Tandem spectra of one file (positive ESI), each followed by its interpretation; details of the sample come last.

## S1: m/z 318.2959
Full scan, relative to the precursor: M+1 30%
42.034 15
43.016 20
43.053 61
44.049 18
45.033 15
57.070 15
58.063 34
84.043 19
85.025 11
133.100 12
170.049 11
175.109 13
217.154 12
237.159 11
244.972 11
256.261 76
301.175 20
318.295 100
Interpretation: Ion formula C18H40NO3+; adduct and structure open. A better scan would help confirm this. It comes off at 10.1 min. Energy setting: 20.

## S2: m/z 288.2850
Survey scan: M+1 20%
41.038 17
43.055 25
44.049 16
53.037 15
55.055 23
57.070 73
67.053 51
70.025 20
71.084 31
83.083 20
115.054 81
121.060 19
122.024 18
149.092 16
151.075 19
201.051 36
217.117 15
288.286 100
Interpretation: Ion formula probably C17H38NO2+. A better scan would help confirm this. It comes off at 10.1 min. Energy setting: 20.

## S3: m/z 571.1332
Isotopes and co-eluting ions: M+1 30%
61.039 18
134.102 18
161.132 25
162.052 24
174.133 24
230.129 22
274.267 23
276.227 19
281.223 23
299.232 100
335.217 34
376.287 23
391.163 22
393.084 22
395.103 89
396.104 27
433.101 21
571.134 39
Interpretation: Precursor loses C6H8O6 to 395.103. Ion formula probably C26H28NaO13+. A better scan would help confirm this. Some main peaks are unassigned, so the spectrum may be mixed. It comes off at 10.1 min. Energy setting: 20.

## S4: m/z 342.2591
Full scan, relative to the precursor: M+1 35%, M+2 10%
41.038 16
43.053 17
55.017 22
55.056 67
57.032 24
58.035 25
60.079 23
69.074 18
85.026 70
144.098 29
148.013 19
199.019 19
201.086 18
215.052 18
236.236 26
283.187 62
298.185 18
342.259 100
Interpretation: Precursor loses C3H9N to 283.187. Ion formula C19H36NO4+; adduct and structure open. A better scan would help confirm this. It comes off at 10.1 min. Energy setting: 20.

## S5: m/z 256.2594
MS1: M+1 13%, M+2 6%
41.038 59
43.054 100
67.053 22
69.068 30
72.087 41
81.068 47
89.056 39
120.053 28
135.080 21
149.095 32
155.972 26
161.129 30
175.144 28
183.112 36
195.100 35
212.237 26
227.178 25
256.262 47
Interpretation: Ion formula C16H34NO+; adduct and structure open. A better scan would help confirm this. Some main peaks are unassigned, so the spectrum may be mixed. It comes off at 10.1 min. Energy setting: 20.

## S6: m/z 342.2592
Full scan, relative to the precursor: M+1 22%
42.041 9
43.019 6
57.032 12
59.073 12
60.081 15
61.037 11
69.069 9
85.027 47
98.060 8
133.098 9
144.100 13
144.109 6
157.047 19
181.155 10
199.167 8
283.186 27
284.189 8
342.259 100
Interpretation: Precursor loses C3H9N to 283.186. Ion formula probably C19H36NO4+. A better scan would help confirm this. It comes off at 10.1 min. Energy setting: 20.

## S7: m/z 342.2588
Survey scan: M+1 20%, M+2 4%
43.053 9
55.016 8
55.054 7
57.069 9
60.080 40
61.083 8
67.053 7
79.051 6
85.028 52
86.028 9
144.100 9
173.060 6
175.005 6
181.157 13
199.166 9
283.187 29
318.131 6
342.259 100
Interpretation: Precursor loses C3H9N to 283.187. Ion formula C19H36NO4+; adduct and structure open. A better scan would help confirm this. It comes off at 10.1 min. Energy setting: 20.

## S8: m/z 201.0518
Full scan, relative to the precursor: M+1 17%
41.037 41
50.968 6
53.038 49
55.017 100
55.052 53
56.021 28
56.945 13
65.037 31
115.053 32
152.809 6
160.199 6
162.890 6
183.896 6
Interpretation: Precursor loses C3H2O3 to 115.053. Fragments with one fitting formula: 55.052 C4H7+, 55.017 C3H3O+, 41.037 C3H5+. Formula candidates: C12H9O3+ (66% of fragment height); C5H14O6P+ (57% of fragment height). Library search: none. It comes off at 10.1 min. Energy setting: 20.

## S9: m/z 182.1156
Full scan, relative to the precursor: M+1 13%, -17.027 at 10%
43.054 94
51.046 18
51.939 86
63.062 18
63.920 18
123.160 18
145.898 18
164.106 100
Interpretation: Precursor loses H2O to 164.106. Ion formula probably C10H16NO2+. It comes off at 10.1 min. Energy setting: 20.
Chance of each structure for C10H15NO2 [M+H]+: Etilefrine, CCNCC(O)c1cccc(O)c1 (0.40) | Oxilofrine, CNC(C)C(O)c1ccc(O)cc1 (0.06) | none of these (0.54)

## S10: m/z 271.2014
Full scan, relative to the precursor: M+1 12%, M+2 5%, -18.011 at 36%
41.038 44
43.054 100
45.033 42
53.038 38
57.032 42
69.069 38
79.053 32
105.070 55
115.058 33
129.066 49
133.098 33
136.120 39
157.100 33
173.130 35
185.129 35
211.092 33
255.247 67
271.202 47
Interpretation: Fragments with one fitting formula: 69.069 C5H9+, 57.032 C3H5O+, 45.033 C2H5O+, 43.054 C3H7+, 41.038 C3H5+. Formula: undetermined. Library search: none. It comes off at 10.1 min. Energy setting: 20.

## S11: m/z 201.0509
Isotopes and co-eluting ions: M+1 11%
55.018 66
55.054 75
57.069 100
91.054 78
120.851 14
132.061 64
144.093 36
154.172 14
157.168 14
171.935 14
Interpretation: Ion formula probably C12H9O3+. May be an in-source fragment. It comes off at 10.1 min. Energy setting: 20.

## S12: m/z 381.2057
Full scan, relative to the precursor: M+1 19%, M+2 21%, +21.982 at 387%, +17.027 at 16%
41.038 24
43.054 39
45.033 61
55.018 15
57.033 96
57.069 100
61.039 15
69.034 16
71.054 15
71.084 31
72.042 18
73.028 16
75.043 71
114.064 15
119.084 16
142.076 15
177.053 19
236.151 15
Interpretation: Fragments with one fitting formula: 75.043 C3H7O2+, 73.028 C3H5O2+, 71.084 C5H11+, 57.069 C4H9+, 57.033 C3H5O+, 45.033 C2H5O+, 43.054 C3H7+, 41.038 C3H5+. Formula: undetermined. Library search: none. It comes off at 10.1 min. Energy setting: 20.

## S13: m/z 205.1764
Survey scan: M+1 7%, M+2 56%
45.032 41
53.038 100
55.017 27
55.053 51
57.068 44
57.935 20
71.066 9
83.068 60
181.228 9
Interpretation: Tentatively the lipid MG O-8:0 (C11H24O3, [M+H]+). A better scan would help confirm this. It comes off at 10.1 min. Energy setting: 20.

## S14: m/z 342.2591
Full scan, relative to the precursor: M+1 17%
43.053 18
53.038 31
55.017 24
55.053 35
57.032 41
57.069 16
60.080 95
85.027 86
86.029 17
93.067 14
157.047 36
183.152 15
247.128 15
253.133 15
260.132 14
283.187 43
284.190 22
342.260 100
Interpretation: Precursor loses C3H9N to 283.187. Ion formula C19H36NO4+; adduct and structure open. A better scan would help confirm this. It comes off at 10.1 min. Energy setting: 20.

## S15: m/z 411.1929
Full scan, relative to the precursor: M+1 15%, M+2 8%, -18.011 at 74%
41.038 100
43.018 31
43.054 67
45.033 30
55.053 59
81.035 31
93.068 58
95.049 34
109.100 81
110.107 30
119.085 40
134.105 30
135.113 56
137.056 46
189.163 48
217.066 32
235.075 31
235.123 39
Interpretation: Fragments with one fitting formula: 55.053 C4H7+, 45.033 C2H5O+, 43.054 C3H7+, 43.018 C2H3O+, 41.038 C3H5+. Formula candidates: C20H31N2O5S+ (96% of fragment height). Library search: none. It comes off at 10.1 min. Energy setting: 20.

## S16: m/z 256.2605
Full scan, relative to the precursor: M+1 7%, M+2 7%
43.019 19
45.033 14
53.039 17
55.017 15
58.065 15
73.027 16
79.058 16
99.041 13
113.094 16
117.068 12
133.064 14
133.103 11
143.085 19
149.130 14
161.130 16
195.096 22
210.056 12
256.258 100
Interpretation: Fragments with one fitting formula: 58.065 C3H8N+, 55.017 C3H3O+, 53.039 C4H5+, 45.033 C2H5O+, 43.019 C2H3O+. Formula: undetermined. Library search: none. It comes off at 10.1 min. Energy setting: 20.

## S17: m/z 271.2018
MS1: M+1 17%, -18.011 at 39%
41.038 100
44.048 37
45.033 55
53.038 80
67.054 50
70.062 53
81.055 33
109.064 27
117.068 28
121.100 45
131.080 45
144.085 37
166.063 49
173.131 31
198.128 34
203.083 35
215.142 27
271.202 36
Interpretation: Precursor loses C4H8 to 215.142. Fragments with one fitting formula: 45.033 C2H5O+, 44.048 C2H6N+, 41.038 C3H5+. Formula: undetermined. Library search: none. It comes off at 10.1 min. Energy setting: 20.

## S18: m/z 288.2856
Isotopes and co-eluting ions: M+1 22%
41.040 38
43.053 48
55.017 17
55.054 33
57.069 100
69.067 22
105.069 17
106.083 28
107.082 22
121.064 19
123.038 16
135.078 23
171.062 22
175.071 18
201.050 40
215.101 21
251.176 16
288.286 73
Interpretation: Ion formula probably C17H38NO2+. A better scan would help confirm this. It comes off at 10.1 min. Energy setting: 20.

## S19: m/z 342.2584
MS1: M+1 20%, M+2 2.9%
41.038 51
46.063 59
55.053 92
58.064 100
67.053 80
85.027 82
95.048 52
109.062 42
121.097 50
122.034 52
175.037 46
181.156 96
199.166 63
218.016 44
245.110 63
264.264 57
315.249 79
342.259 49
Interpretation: Precursor loses HCN to 315.249. Ion formula C19H36NO4+; adduct and structure open. A better scan would help confirm this. It comes off at 10.1 min. Energy setting: 20.

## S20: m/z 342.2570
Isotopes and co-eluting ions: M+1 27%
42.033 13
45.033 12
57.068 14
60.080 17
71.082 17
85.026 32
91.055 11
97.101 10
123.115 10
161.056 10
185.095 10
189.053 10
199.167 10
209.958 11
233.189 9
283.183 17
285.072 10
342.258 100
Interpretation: Precursor loses C3H9N to 283.183. Fragments with one fitting formula: 97.101 C7H13+, 60.080 C3H10N+, 57.068 C4H9+, 45.033 C2H5O+, 42.033 C2H4N+. Formula: undetermined. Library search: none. It comes off at 10.1 min. Energy setting: 20.

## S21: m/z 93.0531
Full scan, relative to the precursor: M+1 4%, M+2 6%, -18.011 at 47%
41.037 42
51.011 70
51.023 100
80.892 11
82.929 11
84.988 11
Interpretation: Ion formula probably C3H9O3+. A better scan would help confirm this. Some main peaks are unassigned, so the spectrum may be mixed. It comes off at 10.1 min. Energy setting: 20.

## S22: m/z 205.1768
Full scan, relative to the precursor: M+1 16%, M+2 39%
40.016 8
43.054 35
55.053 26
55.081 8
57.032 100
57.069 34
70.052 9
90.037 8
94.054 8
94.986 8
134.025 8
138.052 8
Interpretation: Tentatively the lipid MG O-8:0 (C11H24O3, [M+H]+). A better scan would help confirm this. It comes off at 10.1 min. Energy setting: 20.

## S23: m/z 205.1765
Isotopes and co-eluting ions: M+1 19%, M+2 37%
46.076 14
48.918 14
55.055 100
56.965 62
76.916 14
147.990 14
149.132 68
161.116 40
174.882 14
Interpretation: Ion formula probably C11H25O3+. A better scan would help confirm this. It comes off at 10.1 min. Energy setting: 20.

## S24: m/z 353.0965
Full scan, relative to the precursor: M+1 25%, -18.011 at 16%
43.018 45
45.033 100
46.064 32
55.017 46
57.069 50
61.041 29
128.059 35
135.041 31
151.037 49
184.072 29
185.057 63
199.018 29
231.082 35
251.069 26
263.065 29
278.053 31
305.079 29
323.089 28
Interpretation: Precursor loses CH2O to 323.089. Ion formula probably C20H17O6+. A better scan would help confirm this. It comes off at 10.1 min. Energy setting: 20.

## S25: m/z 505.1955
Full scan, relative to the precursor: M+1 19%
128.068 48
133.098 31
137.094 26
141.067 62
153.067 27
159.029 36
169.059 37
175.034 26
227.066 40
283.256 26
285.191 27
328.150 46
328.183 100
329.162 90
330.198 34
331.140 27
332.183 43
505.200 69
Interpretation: Precursor loses C6H8O6 to 329.162. Formula: undetermined. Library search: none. It comes off at 10.1 min. Energy setting: 20.

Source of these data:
Source: Homo sapiens
MS platform: Bruker TIMS tof MS
Extract: untreated raw urine
Material: urine
Sample: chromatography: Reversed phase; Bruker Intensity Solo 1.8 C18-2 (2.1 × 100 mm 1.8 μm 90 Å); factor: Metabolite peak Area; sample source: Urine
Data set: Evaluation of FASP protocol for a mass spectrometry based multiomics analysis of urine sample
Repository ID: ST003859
